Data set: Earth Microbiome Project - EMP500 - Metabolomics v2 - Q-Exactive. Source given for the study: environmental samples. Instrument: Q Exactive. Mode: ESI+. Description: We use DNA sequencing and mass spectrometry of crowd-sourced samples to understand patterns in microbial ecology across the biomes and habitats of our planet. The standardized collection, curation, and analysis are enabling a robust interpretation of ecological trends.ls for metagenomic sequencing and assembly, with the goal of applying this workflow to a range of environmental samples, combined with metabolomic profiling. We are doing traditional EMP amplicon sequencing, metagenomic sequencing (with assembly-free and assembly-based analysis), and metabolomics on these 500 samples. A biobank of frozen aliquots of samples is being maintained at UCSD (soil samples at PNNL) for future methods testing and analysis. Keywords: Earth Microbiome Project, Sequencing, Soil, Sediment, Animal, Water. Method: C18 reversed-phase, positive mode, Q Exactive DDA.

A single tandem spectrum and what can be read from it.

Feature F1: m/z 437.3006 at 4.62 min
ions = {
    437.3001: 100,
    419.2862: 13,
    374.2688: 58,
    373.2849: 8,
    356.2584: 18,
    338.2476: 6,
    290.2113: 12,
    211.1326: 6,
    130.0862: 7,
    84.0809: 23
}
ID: Tentative composition C24H41N2O5+. A better scan would help confirm this.
Assigned peaks: 437.3001 = C24H41N2O5+ (precursor); 374.2688 = C23H36NO3+; 373.2849 = C23H37N2O2+; 356.2584 = C23H34NO2+; 338.2476 = C23H32NO+; 290.2113 = C18H28NO2+; 211.1326 = C12H19O3+; 130.0862 = C6H12NO2+; 84.0809 = C5H10N+
